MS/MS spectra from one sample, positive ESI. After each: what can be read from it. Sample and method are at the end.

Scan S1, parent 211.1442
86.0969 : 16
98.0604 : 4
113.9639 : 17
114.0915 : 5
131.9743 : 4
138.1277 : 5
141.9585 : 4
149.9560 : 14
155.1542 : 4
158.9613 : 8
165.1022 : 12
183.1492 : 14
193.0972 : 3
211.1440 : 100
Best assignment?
The ion is C11H19N2O2+. Likely class: Carboxylic acids and derivatives. Estimated probability 0.98. RT = 6.2 min.
Annotated peaks: 86.0969 C5H12N+; 98.0604 C5H8NO+; 114.0915 C6H12NO+ (loss of C5H7NO); 138.1277 C9H16N+ (loss of C2H3NO2); 155.1542 C9H19N2+ (loss of C2O2); 165.1022 C9H13N2O+ (loss of C2H6O); 183.1492 C10H19N2O+ (loss of CO); 211.1440 C11H19N2O2+ precursor

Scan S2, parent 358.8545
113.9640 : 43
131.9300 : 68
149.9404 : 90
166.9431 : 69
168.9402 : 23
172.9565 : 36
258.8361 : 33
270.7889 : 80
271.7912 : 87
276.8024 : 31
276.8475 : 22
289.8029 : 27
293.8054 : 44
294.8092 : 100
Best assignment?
Likely inorganic or metal-containing ion. Estimated probability 0.80. RT = 9.0 min

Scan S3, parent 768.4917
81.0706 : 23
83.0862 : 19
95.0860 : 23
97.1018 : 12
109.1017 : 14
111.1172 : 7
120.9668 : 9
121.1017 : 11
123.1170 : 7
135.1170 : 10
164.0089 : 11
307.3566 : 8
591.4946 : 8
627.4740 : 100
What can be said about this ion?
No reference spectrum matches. No confident formula. Losses from the precursor: C2H8NO4P to 627.4740. Small ions: 135.1170 C10H15+, 123.1170 C9H15+, 121.1017 C9H13+, 111.1172 C8H15+, 109.1017 C8H13+, 97.1018 C7H13+, 95.0860 C7H11+, 83.0862 C6H11+, 81.0706 C6H9+. RT = 8.4 min

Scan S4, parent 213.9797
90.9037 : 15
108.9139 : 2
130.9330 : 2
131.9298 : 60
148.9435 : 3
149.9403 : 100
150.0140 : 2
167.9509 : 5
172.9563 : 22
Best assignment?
Likely inorganic or metal-containing ion. Estimated probability 0.80. RT = 8.0 min

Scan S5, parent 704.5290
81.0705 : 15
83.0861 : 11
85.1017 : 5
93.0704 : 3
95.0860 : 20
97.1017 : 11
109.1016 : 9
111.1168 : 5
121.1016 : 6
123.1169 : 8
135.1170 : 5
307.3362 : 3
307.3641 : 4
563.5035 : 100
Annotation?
Ion formula probably C34H70N7O8+. Another ion of the same compound would help confirm this. Estimated probability 0.68. RT = 8.4 min.
Annotated peaks: 81.0705 C6H9+; 83.0861 C6H11+; 85.1017 C6H13+; 95.0860 C7H11+; 97.1017 C7H13+; 109.1016 C8H13+; 111.1168 C8H15+; 121.1016 C9H13+; 123.1169 C9H15+; 135.1170 C10H15+

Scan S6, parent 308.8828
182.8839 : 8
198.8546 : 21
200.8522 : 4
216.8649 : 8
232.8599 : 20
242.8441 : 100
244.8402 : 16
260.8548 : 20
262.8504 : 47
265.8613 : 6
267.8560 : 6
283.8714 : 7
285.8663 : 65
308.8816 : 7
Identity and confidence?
Likely inorganic or metal-containing ion. Estimated probability 0.80. RT = 6.2 min

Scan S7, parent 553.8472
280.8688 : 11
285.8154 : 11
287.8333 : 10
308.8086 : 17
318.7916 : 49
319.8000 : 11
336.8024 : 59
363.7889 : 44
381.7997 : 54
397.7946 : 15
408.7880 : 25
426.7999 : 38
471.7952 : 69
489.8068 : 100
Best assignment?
Likely inorganic or metal-containing ion. Estimated probability 0.80. RT = 7.2 min

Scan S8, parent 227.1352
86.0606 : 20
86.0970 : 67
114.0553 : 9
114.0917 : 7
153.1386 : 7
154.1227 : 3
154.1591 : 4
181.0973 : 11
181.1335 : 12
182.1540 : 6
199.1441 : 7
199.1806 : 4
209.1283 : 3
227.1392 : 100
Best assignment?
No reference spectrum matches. Candidate ion formulas, none certain: C6H19N4O5+ (score 0.20, explains 39%). Small ions: 154.1591 C10H20N+, 114.0917 C6H12NO+, 86.0970 C5H12N+, 86.0606 C4H8NO+. Possible markers: 86.0970 (leucine or isoleucine immonium). RT = 8.1 min

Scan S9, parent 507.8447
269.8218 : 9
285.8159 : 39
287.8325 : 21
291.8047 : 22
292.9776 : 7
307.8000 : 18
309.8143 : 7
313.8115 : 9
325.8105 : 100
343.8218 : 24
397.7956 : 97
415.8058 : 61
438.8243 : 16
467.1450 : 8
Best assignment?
Likely inorganic or metal-containing ion. Estimated probability 0.65. RT = 6.5 min

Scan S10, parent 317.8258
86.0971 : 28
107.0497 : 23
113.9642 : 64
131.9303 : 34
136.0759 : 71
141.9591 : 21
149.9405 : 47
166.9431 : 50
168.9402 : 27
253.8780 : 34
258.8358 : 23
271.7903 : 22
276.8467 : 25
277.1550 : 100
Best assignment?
Likely inorganic or metal-containing ion. Estimated probability 0.80. RT = 5.8 min

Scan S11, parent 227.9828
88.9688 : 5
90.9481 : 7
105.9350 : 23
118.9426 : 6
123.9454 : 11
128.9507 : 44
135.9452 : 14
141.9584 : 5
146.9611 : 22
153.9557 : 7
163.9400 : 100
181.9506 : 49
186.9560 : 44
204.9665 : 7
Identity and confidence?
Likely inorganic or metal-containing ion. Estimated probability 0.80. RT = 6.2 min

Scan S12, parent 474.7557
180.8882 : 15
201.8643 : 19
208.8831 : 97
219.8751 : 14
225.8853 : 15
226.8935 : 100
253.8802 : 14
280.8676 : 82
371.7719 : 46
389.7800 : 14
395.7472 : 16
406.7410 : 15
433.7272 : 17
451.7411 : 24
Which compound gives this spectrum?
Likely inorganic or metal-containing ion. Estimated probability 0.80. RT = 6.1 min

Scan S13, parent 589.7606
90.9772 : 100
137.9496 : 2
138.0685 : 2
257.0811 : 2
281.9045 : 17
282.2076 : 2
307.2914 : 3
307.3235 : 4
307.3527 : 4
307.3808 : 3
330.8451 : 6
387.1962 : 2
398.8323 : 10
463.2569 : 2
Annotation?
Likely inorganic or metal-containing ion. Estimated probability 0.65. RT = 8.7 min

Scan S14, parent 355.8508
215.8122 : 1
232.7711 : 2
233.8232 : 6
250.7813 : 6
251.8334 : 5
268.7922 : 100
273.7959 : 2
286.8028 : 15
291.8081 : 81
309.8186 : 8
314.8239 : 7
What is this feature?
Likely inorganic or metal-containing ion. Estimated probability 0.80. RT = 5.9 min

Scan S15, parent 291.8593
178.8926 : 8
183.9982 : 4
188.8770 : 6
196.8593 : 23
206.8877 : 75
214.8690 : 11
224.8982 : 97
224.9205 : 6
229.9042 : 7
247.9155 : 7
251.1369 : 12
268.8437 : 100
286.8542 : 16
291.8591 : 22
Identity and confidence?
Likely inorganic or metal-containing ion. Estimated probability 0.80. RT = 6.3 min

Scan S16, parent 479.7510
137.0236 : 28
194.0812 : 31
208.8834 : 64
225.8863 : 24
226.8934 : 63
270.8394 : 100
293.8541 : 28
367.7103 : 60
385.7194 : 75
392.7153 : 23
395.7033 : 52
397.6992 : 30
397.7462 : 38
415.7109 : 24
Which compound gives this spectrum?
Likely inorganic or metal-containing ion. Estimated probability 0.80. RT = 6.1 min

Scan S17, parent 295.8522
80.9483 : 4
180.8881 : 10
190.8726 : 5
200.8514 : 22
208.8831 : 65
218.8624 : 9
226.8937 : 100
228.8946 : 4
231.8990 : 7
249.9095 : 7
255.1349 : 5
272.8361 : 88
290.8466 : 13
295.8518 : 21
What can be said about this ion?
Likely inorganic or metal-containing ion. Estimated probability 0.80. RT = 6.3 min

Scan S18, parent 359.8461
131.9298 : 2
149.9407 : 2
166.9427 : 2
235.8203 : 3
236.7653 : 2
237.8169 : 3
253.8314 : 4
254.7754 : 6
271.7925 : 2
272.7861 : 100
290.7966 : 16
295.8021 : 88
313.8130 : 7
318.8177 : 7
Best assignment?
Likely inorganic or metal-containing ion. Estimated probability 0.80. RT = 9.0 min

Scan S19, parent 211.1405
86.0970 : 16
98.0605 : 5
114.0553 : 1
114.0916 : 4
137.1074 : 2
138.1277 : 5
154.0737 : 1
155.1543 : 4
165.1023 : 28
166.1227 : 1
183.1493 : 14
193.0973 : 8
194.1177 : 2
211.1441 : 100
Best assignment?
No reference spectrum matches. No confident formula. Small ions: 155.1543 C9H19N2+, 138.1277 C9H16N+, 86.0970 C5H12N+. Possible markers: 86.0970 (leucine or isoleucine immonium). RT = 8.1 min

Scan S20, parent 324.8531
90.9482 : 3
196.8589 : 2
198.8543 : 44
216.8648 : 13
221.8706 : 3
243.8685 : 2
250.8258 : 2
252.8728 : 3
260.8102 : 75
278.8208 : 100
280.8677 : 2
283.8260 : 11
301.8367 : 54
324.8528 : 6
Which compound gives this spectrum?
Likely inorganic or metal-containing ion. Estimated probability 0.80. RT = 8.9 min

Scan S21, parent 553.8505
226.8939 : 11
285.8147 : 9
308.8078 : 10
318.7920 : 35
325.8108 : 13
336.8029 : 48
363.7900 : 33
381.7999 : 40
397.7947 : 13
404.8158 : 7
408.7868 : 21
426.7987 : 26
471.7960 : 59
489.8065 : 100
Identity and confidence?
Likely inorganic or metal-containing ion. Estimated probability 0.80. RT = 7.8 min

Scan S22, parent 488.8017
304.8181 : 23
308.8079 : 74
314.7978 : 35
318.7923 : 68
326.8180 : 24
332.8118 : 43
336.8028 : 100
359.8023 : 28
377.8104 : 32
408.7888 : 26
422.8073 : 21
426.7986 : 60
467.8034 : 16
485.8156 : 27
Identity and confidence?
Likely inorganic or metal-containing ion. Estimated probability 0.65. RT = 7.4 min

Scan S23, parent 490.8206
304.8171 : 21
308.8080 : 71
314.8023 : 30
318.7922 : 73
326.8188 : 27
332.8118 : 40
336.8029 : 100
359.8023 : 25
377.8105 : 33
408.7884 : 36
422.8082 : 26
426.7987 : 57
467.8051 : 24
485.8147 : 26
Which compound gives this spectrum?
Likely inorganic or metal-containing ion. Estimated probability 0.80. RT = 7.7 min

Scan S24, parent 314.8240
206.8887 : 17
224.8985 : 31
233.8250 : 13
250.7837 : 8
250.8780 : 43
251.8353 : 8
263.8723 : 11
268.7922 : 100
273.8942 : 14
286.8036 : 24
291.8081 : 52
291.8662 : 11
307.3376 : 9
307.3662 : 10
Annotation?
Likely inorganic or metal-containing ion. Estimated probability 0.80. RT = 6.2 min

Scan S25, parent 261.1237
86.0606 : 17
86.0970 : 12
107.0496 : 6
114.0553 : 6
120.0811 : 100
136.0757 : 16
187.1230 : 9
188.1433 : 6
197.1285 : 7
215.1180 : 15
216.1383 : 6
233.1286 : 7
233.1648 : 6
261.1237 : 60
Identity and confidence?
Likely cyclo(-L-Phe-D-6-Hyp), O=C1C(Cc2ccccc2)N=C(O)C2(O)CCCN12 or a close isomer (C14H16N2O3, [M+H]+). Estimated probability 0.71. RT = 5.8 min.
Chance of each structure for C14H16N2O3 [M+H]+: cyclo(Phe-4-Hyp), O=C1C(Cc2ccccc2)N=C(O)C2CC(O)CN12: 0.30; cyclo(-L-Phe-D-6-Hyp), O=C1C(Cc2ccccc2)N=C(O)C2(O)CCCN12: 0.22; O=C1NC(Cc2ccccc2)C(=O)N2CCC(O)C12: 0.08; 3S-hydroxylcyclo(S-Pro-S-Phe), O=C1NC(Cc2ccccc2)C(=O)N2C(O)CCC12: 0.06; none of these: 0.34
Annotated peaks: 86.0606 C4H8NO+; 86.0970 C5H12N+; 107.0496 C7H7O+; 114.0553 C5H8NO2+; 120.0811 C8H10N+; 136.0757 C8H10NO+; 187.1230 C12H15N2+ (loss of C2H2O3); 215.1180 C13H15N2O+ (loss of CH2O2); 233.1286 C13H17N2O2+ (loss of CO); 261.1237 C14H17N2O3+ precursor

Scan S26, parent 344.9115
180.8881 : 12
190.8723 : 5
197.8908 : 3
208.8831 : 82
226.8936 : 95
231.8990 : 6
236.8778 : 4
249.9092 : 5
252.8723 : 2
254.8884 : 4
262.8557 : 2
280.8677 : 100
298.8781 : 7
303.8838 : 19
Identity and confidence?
Likely inorganic or metal-containing ion. Estimated probability 0.80. RT = 6.2 min

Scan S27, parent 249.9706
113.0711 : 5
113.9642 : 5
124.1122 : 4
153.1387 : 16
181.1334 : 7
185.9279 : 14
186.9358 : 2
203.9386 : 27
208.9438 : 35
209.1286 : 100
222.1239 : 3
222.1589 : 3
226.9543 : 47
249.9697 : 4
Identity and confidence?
Likely inorganic or metal-containing ion. Estimated probability 0.80. RT = 6.0 min

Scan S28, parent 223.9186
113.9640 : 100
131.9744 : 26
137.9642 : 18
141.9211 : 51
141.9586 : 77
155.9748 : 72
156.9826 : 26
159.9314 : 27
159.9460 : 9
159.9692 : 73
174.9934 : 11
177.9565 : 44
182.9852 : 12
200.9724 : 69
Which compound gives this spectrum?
Likely inorganic or metal-containing ion. Estimated probability 0.80. RT = 8.9 min

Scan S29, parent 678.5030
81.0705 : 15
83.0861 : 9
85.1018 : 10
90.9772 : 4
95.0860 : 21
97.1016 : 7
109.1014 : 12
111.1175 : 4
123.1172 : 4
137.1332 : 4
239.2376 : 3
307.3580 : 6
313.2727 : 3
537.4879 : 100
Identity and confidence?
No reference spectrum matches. No confident formula. Losses from the precursor: C2H8NO4P to 537.4879. Small ions: 109.1014 C8H13+, 97.1016 C7H13+, 95.0860 C7H11+, 85.1018 C6H13+, 83.0861 C6H11+, 81.0705 C6H9+. RT = 6.8 min

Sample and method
Mass spectrometer: Q Exactive
Run type: blank
Study: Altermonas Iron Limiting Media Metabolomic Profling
